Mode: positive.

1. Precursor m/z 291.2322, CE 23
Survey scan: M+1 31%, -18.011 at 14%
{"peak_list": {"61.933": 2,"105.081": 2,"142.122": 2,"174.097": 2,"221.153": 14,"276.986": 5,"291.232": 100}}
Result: Ion formula probably C19H31O2+. This scan alone may not settle the call. (p = 0.73). Eluted at 2.7 min.
Assigned peaks: 291.232 = C19H31O2+ (precursor); 221.153 = C14H21O2+ (loss of C5H10)

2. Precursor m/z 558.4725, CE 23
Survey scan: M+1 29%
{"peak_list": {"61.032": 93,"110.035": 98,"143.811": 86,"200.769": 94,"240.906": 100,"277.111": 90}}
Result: Ion formula probably C32H64NO6+. This scan alone may not settle the call. Much of the strong signal is not assigned to this ion. Eluted at 2.7 min.

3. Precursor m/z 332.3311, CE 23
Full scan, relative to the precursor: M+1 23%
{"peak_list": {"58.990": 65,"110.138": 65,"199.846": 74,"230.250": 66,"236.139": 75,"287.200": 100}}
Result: The ion is C23H42N+. This scan alone may not settle the call. Much of the strong signal is not assigned to this ion. Eluted at 2.7 min.

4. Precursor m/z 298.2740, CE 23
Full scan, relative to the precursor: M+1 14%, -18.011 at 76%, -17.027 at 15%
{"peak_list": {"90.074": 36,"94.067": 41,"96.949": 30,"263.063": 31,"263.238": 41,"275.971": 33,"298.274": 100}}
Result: Ion formula probably C18H36NO2+. Eluted at 2.7 min.

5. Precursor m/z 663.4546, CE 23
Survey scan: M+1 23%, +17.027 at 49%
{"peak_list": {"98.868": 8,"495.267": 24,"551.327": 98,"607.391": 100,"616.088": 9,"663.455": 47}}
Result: [M+H]+ of C42H63O4P, probably Tris(2,4-di-tert-butylphenyl)phosphate, CC(C)(C)c1ccc(OP(=O)(Oc2ccc(C(C)(C)C)cc2C(C)(C)C)Oc2ccc(C(C)(C)C)cc2C(C)(C)C)c(C(C)(C)C)c1. Likely class: Organic phosphoric acids and derivatives. (p = 0.77). Eluted at 2.7 min.
Chance of each structure for C42H63O4P [M+H]+: Tris(2,4-di-tert-butylphenyl)phosphate, CC(C)(C)c1ccc(OP(=O)(Oc2ccc(C(C)(C)C)cc2C(C)(C)C)Oc2ccc(C(C)(C)C)cc2C(C)(C)C)c(C(C)(C)C)c1: 0.77; other: 0.23
Assigned peaks: 663.455 = C42H64O4P+ (precursor); 607.391 = C38H56O4P+ (loss of C4H8); 551.327 = C34H48O4P+; 495.267 = C30H40O4P+

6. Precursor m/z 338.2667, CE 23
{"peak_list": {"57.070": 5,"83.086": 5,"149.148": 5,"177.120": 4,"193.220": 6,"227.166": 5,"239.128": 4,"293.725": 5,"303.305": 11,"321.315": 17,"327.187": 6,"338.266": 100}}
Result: No confident match or formula. The spectrum may be mixed. Eluted at 2.7 min.

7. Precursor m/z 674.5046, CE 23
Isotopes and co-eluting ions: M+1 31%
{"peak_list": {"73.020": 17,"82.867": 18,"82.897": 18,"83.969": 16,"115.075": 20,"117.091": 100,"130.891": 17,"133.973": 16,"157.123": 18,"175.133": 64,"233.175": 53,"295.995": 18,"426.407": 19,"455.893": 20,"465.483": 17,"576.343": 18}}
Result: [M+NH4]+ of C33H68O12, probably PPG (11), CC(O)COC(C)COC(C)COC(C)COC(C)COC(C)COC(C)COC(C)COC(C)COC(C)COC(C)CO. This scan alone may not settle the call. (p = 0.76). Eluted at 2.8 min.
Chance of each structure for C33H68O12 [M+NH4]+: PPG (11), CC(O)COC(C)COC(C)COC(C)COC(C)COC(C)COC(C)COC(C)COC(C)COC(C)COC(C)CO: 0.76; other: 0.24
Assigned peaks: 233.175 = C12H25O4+; 175.133 = C9H19O3+; 157.123 = C9H17O2+; 117.091 = C6H13O2+; 115.075 = C6H11O2+

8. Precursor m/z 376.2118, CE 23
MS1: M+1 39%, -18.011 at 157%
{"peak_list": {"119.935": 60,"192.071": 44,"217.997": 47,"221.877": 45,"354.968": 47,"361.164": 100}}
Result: Ion formula probably C21H30NO5+. This ion alone may not settle the call. Much of the strong signal is not assigned to this ion. Eluted at 2.8 min.

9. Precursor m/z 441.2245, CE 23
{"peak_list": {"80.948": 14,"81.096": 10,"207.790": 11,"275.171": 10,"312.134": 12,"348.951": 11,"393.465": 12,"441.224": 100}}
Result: Ion formula probably C24H34NaO6+. This scan alone may not settle the call. The spectrum may be mixed. Eluted at 2.8 min.

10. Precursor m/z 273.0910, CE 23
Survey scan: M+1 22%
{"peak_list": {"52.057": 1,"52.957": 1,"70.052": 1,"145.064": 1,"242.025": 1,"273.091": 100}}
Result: Ion formula probably C19H13O2+. This scan alone may not settle the call. Eluted at 2.8 min.

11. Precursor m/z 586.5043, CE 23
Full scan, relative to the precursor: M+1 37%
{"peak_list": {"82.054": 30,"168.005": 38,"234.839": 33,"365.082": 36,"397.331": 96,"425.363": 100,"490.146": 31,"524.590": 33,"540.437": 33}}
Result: Ion C34H68NO6+, likely [M+NH4]+ of C34H64O6; structure open. Likely class: Glycerolipids. (p = 0.74). Eluted at 2.8 min.
Assigned peaks: 425.363 = C26H49O4+; 397.331 = C24H45O4+

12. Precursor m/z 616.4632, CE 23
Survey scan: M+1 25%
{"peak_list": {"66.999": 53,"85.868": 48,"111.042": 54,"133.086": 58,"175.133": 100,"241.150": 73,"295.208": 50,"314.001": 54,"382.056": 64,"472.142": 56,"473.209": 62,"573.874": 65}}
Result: The ion is C30H66NO11+. This scan alone may not settle the call. Much of the strong signal is not assigned to this ion. Eluted at 2.8 min.

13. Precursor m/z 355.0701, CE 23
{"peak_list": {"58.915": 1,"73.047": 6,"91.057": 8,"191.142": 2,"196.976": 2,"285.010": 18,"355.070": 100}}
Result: Reads as siloxane background ion. (p = 0.95). Eluted at 2.8 min.

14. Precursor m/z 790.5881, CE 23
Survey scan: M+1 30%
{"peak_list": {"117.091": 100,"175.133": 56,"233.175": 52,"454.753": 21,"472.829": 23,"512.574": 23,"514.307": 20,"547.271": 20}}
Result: Ion C39H84NO14+, likely [M+NH4]+ of C39H80O14; structure open. Likely class: Organooxygen compounds. (p = 0.74). Eluted at 2.8 min.
Chance of each structure for C39H80O14 [M+NH4]+: CC(O)COC(C)COC(C)COC(C)COC(C)COC(C)COC(C)COC(C)COC(C)COC(C)COC(C)COC(C)COC(C)CO: 0.49; other: 0.51
Assigned peaks: 233.175 = C12H25O4+; 175.133 = C9H19O3+; 117.091 = C6H13O2+

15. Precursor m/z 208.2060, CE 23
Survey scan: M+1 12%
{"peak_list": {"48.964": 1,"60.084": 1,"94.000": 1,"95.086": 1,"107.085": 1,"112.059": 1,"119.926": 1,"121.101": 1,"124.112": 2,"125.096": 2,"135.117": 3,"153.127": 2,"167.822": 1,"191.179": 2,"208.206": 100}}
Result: The ion is C14H26N+. This scan alone may not settle the call. (p = 0.98). Eluted at 2.8 min.
Chance of each structure for C14H25N [M+H]+: Somantadine, CC(C)(N)CC12CC3CC(CC(C3)C1)C2: 0.39; other: 0.61
Assigned peaks: 208.206 = C14H26N+ (precursor); 191.179 = C14H23+ (loss of NH3); 135.117 = C10H15+ (loss of C4H11N); 124.112 = C8H14N+ (loss of C6H12); 121.101 = C9H13+ (loss of C5H13N); 107.085 = C8H11+; 95.086 = C7H11+

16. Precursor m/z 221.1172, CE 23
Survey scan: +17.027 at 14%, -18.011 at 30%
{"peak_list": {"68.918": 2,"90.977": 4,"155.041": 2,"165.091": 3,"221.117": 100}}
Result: Ion formula probably C13H17O3+. This scan alone may not settle the call. Eluted at 2.8 min.

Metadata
Species: Homo sapiens
Instrument: Thermo Orbitrap Exploris 240
Material: cultured fibroblast cells
Time: 72 hours post infection
Treatment: HCMV infection (TB40/E-GFP)
Strain: HFF-hTERT fibroblasts
Sample metadata: sample source: Primary human fibroblast cells (HFF)
Data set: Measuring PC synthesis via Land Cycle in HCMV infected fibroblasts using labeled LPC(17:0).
